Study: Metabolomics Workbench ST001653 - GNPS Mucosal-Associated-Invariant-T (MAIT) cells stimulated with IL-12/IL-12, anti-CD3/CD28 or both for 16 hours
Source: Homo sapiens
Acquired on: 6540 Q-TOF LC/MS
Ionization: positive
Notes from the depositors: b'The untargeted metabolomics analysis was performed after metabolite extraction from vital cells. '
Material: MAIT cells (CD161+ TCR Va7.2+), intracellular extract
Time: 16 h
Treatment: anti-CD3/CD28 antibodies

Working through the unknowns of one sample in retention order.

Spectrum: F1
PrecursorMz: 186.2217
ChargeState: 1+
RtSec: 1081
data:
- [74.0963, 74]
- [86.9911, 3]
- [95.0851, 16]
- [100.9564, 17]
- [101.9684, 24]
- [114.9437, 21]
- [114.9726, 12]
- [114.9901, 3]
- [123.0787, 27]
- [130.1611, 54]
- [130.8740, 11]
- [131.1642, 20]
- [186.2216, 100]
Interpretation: Ion formula C12H28N+; adduct and structure open. This scan alone may not settle the call.

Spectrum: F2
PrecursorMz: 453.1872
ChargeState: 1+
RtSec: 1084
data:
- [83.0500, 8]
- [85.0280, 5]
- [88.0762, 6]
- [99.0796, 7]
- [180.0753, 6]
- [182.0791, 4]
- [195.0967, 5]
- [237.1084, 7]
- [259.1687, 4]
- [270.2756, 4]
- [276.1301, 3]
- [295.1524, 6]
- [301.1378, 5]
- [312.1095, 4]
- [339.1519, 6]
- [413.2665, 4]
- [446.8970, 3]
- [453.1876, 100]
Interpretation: Low-mass fragments fit 88.0762 C4H10NO+, 85.0280 C4H5O2+, 83.0500 C5H7O+.

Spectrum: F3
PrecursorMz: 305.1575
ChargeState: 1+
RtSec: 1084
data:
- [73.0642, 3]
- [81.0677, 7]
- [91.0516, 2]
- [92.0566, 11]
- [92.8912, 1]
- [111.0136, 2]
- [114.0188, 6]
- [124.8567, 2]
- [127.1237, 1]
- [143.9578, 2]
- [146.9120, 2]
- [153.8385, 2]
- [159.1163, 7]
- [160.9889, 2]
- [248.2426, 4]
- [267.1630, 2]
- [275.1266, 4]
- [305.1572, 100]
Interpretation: Low-mass fragments fit 159.1163 C12H15+, 127.1237 C7H15N2+, 114.0188 C4H4NO3+.

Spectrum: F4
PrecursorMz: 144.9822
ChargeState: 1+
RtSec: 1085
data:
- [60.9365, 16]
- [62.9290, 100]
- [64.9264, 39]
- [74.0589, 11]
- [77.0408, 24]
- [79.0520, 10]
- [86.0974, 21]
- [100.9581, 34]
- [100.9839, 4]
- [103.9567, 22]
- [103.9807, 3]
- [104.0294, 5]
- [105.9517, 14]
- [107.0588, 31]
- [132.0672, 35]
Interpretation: Reads as inorganic or metal-containing ion.

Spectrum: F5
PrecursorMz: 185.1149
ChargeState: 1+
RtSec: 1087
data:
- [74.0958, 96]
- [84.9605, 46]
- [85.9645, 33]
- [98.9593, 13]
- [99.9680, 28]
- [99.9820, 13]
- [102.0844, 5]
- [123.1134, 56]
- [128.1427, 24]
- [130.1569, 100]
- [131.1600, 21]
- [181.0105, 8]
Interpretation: Low-mass fragments fit 74.0958 C4H12N+.

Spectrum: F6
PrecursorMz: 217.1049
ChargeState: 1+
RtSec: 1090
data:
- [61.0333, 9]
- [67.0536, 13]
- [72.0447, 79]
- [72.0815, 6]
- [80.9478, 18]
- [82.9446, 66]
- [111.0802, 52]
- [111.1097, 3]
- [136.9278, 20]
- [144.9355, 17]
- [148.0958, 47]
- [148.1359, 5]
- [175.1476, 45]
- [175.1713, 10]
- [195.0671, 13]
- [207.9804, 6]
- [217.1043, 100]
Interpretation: Low-mass fragments fit 148.0958 C6H14NO3+, 72.0815 C4H10N+, 72.0447 C3H6NO+, 67.0536 C5H7+.

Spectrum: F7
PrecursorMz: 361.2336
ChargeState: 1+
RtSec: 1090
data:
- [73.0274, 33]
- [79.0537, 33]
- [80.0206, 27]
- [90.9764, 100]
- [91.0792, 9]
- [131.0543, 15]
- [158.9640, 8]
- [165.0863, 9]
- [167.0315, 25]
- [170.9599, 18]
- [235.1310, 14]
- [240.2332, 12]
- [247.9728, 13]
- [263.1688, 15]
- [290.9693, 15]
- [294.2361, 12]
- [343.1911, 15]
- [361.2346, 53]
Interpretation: Low-mass fragments fit 79.0537 C6H7+, 73.0274 C3H5O2+.

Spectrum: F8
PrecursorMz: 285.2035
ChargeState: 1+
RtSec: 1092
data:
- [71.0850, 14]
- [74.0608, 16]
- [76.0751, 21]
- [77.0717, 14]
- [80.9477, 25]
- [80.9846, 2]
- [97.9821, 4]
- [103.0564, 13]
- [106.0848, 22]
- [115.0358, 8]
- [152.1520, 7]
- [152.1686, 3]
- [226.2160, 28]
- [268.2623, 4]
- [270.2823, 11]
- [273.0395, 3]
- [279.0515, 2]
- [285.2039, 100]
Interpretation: Low-mass fragments fit 77.0717 C2H9N2O+, 76.0751 C3H10NO+, 74.0608 C3H8NO+, 71.0850 C5H11+.

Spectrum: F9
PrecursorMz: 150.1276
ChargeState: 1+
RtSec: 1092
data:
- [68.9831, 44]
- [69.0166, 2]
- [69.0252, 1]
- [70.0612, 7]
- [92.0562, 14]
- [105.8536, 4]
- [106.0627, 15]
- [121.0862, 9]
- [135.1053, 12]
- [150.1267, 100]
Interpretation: Tentative composition C10H16N+. This scan alone may not settle the call.

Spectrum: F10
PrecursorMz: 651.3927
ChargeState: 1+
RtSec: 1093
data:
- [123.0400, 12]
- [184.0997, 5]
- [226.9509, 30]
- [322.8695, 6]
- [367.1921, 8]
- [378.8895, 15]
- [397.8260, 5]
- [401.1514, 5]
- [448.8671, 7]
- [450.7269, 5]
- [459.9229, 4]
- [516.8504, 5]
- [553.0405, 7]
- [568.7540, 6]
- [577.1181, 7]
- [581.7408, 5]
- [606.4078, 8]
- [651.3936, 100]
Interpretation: Tentative composition C30H60NaO13+. This ion alone may not settle the call.

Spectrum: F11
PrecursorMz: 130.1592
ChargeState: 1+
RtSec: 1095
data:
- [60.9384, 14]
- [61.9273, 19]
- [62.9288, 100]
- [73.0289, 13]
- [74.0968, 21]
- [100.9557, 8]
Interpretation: Tentative composition C8H20N+. Some main peaks are unassigned, so the spectrum may be mixed.

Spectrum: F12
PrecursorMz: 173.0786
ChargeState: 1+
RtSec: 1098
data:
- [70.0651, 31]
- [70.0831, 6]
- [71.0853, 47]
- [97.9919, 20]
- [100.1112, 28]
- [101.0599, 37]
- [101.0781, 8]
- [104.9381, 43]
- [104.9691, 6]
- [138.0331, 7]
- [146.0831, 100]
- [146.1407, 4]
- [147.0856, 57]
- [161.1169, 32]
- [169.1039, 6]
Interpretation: Low-mass fragments fit 101.0599 C5H9O2+, 71.0853 C5H11+, 70.0651 C4H8N+.

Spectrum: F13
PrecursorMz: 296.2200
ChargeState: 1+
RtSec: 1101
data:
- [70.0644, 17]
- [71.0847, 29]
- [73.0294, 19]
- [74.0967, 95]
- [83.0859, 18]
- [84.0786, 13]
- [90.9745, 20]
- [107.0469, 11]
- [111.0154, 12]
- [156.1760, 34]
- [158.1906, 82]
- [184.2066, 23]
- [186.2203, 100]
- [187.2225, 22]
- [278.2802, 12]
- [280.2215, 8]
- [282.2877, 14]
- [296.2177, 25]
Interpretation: Low-mass fragments fit 158.1906 C10H24N+, 83.0859 C6H11+, 74.0967 C4H12N+, 71.0847 C5H11+, 70.0644 C4H8N+.

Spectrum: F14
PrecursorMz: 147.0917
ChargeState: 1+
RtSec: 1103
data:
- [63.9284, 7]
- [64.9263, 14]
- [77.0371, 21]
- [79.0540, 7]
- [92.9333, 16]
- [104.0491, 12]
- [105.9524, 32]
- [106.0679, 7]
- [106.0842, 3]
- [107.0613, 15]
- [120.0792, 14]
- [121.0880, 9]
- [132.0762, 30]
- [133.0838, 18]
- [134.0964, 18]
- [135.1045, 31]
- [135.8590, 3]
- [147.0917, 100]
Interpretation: Tentative composition C9H11N2+. Some main peaks are unassigned, so the spectrum may be mixed.

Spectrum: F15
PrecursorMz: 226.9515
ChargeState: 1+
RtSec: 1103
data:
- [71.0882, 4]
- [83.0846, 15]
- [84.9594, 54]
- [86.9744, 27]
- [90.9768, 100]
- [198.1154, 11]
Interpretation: Reads as inorganic or metal-containing ion.

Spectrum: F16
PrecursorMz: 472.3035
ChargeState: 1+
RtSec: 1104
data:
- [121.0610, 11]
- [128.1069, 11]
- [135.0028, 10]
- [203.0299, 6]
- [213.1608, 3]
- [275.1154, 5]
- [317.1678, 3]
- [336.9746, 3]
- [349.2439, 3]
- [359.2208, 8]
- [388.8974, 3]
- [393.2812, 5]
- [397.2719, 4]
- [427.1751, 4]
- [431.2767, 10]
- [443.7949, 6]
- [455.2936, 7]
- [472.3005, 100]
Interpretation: Tentative composition C26H43NNaO5+.

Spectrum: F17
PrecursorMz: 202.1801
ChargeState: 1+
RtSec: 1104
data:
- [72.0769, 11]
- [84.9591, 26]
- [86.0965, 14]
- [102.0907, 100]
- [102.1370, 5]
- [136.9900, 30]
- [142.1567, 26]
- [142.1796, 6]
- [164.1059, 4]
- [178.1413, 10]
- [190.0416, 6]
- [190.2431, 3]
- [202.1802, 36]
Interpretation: Ion C11H24NO2+, likely [M+H]+ of C11H23NO2; structure open.
Annotated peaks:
- 86.0965 C5H12N+
- 102.0907 C5H12NO+
- 202.1802 C11H24NO2+ precursor

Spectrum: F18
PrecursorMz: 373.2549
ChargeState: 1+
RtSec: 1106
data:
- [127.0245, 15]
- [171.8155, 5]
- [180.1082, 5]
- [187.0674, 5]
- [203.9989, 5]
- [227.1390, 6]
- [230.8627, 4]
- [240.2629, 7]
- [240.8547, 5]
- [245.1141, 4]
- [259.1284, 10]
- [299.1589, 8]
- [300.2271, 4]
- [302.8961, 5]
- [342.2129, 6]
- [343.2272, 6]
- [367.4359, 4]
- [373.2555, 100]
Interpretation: Mass differences fit CH5N to 342.2129.

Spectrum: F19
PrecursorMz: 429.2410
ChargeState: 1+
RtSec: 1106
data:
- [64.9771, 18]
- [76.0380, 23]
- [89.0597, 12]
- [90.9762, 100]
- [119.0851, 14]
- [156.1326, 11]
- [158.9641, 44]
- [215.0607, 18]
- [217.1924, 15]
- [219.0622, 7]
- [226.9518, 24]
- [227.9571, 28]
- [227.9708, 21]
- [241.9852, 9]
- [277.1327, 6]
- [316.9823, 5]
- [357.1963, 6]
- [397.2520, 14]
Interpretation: Low-mass fragments fit 119.0851 C9H11+, 89.0597 C4H9O2+.

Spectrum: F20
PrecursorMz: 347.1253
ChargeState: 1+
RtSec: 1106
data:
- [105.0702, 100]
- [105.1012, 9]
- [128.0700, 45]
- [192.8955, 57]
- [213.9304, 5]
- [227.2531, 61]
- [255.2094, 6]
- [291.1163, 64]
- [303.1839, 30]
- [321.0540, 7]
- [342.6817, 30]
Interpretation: Low-mass fragments fit 105.1012 C4H13N2O+, 105.0702 C8H9+.

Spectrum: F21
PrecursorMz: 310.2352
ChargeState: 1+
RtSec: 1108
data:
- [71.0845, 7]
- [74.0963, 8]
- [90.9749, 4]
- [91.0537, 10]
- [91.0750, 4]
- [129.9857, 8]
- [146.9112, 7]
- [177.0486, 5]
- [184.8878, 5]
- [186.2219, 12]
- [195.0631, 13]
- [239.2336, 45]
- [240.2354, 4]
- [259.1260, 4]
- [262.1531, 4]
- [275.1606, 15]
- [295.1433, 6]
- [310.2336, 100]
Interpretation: Tentative composition C16H33NNaO3+. This ion alone may not settle the call.

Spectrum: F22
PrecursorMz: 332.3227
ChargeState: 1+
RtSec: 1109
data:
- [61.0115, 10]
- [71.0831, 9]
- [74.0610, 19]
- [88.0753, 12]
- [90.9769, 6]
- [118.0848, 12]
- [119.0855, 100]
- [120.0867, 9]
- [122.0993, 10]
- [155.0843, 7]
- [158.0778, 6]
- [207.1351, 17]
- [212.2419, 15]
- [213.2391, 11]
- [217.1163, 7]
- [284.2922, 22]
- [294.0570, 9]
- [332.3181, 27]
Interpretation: Low-mass fragments fit 119.0855 C9H11+, 88.0753 C4H10NO+.

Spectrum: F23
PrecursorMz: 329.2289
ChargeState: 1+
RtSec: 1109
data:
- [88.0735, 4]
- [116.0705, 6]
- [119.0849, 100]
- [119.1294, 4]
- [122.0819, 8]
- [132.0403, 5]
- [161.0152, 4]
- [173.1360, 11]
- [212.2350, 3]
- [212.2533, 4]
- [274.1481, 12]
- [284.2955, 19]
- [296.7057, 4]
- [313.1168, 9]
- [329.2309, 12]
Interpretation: Low-mass fragments fit 122.0819 C4H12NO3+, 119.0849 C9H11+, 116.0705 C5H10NO2+.

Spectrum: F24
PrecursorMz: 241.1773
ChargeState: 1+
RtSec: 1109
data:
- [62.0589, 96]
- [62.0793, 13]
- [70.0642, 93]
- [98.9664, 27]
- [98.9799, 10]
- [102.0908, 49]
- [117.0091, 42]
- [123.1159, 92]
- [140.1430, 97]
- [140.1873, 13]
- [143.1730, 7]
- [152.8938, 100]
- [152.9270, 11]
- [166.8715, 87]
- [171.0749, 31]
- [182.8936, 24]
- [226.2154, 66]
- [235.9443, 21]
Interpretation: Low-mass fragments fit 123.1159 C9H15+.

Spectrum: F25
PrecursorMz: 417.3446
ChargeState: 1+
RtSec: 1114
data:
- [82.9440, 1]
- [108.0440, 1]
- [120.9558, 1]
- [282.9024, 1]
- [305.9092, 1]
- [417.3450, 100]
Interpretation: Ion formula C24H46N2NaO2+; adduct and structure open. This ion alone may not settle the call.
